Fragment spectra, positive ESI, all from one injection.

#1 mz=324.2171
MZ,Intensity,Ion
324.2169,100,C18H30NO4+ (precursor)
149.0228,47,C8H5O3+
279.1607,36,C16H23O4+ loss of C2H7N
205.0856,20,
223.1093,5,
279.0930,5,
282.1773,5,
307.2529,4,
307.1678,3,
240.1399,2,C16H18NO+ loss of C2H12O3
Ion formula C18H30NO4+; adduct and structure open. This scan alone may not settle the call. Confidence 0.96. tR 0.1 min.

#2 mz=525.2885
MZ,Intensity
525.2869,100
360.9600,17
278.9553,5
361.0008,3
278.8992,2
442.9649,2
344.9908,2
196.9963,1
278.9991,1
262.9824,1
Tentative composition C22H46NaO12+. This ion alone may not settle the call. tR 0.4 min.

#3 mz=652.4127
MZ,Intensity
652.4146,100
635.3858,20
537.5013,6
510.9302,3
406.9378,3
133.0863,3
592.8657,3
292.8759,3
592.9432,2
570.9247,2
Tentative composition C28H62NO15+. This spectrum alone may not be enough to confirm it. tR 0.4 min.

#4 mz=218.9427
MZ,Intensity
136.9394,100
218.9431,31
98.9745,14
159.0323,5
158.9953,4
Reads as inorganic or metal-containing ion. Confidence 0.80. tR 0.4 min.

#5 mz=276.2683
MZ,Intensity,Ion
276.2683,100,C19H34N+ (precursor)
142.1586,28,C9H20N+
184.2052,22,C12H26N+ loss of C7H8
91.0549,6,C7H7+
259.1543,5,
241.1445,5,
227.1267,5,
100.1126,5,C6H14N+
209.1163,3,
167.0680,3,
Tentatively Benzyl-tributylammonium, CCCC[N+](CCCC)(CCCC)Cc1ccccc1 (C19H34N, [M]+). Likely class: Benzene and substituted derivatives. Confidence 0.53. tR 0.4 min.
Structure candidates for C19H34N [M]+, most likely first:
- Benzyl-tributylammonium, CCCC[N+](CCCC)(CCCC)Cc1ccccc1 (53%)
- other (47%)

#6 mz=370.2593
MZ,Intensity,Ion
317.2088,100,
299.1991,79,C20H27O2+ loss of H9NO3
370.2579,73,C20H36NO5+ (precursor)
335.2213,66,C20H31O4+ loss of H2O + NH3
233.1523,27,
281.1886,18,C20H25O+ loss of H11NO4
271.2059,12,C19H27O+ loss of CH9NO4
352.2470,10,C20H34NO4+ loss of H2O
173.1324,10,C13H17+
257.1877,9,
Likely formula C20H32O5 ([M+NH4]+, ion C20H36NO5+). Likely class: Fatty Acyls. Confidence 0.94. tR 0.4 min.
Structure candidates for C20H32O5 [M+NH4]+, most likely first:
- Prostaglandin E2, CCCCCC(O)C=CC1C(O)CC(=O)C1CC=CCCCC(=O)O (30%)
- PGI2, CCCCCC(O)C=CC1C(O)CC2OC(=CCCCC(=O)O)CC21 (12%)
- CCCCCC=CCC1C(=O)CC(O)C1C=CC(O)CCCC(=O)O (5%)
- CCCCCC1C(O)CC(=O)C1C=CC(O)CC=CCCCC(=O)O (5%)
- Thromboxane A2, CCCCCC(O)C=CC1OC2CC(O2)C1CC=CCCCC(=O)O (4%)
- other (44%)

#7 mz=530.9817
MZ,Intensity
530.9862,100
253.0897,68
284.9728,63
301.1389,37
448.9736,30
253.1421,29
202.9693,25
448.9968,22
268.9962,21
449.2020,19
Reads as inorganic or metal-containing ion. This scan alone may not settle the call. Confidence 0.78. tR 0.4 min.

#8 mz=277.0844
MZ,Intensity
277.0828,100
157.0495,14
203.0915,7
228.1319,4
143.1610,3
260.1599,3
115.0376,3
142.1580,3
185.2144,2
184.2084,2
Unknown. tR 0.4 min.

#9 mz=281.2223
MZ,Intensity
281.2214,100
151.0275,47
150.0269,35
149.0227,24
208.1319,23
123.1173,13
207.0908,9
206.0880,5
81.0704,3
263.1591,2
By mass alone: 123.1173 C9H15+, 81.0704 C6H9+. tR 0.5 min.

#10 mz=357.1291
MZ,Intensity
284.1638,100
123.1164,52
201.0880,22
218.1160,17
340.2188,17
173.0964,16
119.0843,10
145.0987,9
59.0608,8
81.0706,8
By mass alone: 123.1164 C9H15+, 81.0706 C6H9+, 59.0608 C2H7N2+. tR 0.5 min.

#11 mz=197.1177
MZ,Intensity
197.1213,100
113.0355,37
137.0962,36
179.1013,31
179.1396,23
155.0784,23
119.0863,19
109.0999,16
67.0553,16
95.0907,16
Losses from the precursor: C2H4O2 to 137.0962. By mass alone: 119.0863 C9H11+. tR 0.5 min.

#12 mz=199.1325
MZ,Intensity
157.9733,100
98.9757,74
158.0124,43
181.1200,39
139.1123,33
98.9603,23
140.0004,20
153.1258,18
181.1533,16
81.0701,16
Losses from the precursor: CH2O2 to 153.1258. By mass alone: 139.1123 C9H15O+, 81.0701 C6H9+. tR 0.5 min.

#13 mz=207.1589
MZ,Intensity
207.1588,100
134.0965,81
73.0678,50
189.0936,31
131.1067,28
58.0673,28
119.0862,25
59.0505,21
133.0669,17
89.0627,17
Tentative composition C10H23O4+. This ion alone may not settle the call. tR 0.5 min.

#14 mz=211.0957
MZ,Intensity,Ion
149.0587,100,C9H9O2+ loss of C2H6O2
105.0336,48,C7H5O+
211.0965,36,C11H15O4+ (precursor)
151.1102,26,
179.1054,19,
133.0990,18,
193.1222,13,
77.0402,12,
91.0552,10,C7H7+
95.0876,10,
Likely formula C11H14O4 ([M+H]+, ion C11H15O4+). This scan alone may not settle the call. Confidence 0.84. tR 0.5 min.
Structure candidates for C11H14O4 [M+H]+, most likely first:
- 2-(2-Hydroxyethoxy)ethyl benzoate, O=C(OCCOCCO)c1ccccc1 (33%)
- 2-(methoxymethoxy)ethyl benzoate, COCOCCOC(=O)c1ccccc1 (19%)
- other (48%)

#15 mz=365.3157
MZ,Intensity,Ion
365.3172,100,C22H41N2O2+ (precursor)
292.2282,19,C18H30NO2+ loss of C4H11N
123.1166,7,C9H15+
226.1799,4,C13H24NO2+
330.2143,2,
222.1502,2,C13H20NO2+
320.2939,1,C21H38NO+ loss of CH3NO
264.1359,1,
348.2864,1,
330.2514,1,
Tentative composition C22H41N2O2+. This scan alone may not settle the call. Confidence 0.72. tR 0.7 min.
Structure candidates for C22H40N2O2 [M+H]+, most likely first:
- CC(C)C1C(=O)N(C2CC(C)(C)NC(C)(C)C2)C(=O)C1CCC(C)(C)C (7%)
- CCC(C)(CC)C1C(=O)N(C2CC(C)(C)NC(C)(C)C2)C(=O)C1C(C)C (4%)
- other (89%)

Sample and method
Organism or sample type: Mus musculus
Study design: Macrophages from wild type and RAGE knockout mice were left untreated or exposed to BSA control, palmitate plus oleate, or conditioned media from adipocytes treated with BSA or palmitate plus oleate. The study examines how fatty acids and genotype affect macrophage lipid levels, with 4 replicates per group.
This injection: method: QTOF positive mode; material: macrophages; genotype: wild type; treatment: palmitate + oleate
Data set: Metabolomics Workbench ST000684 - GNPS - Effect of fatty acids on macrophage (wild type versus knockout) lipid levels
Tags: Metabolomics Workbench, ST000684, MS analysis
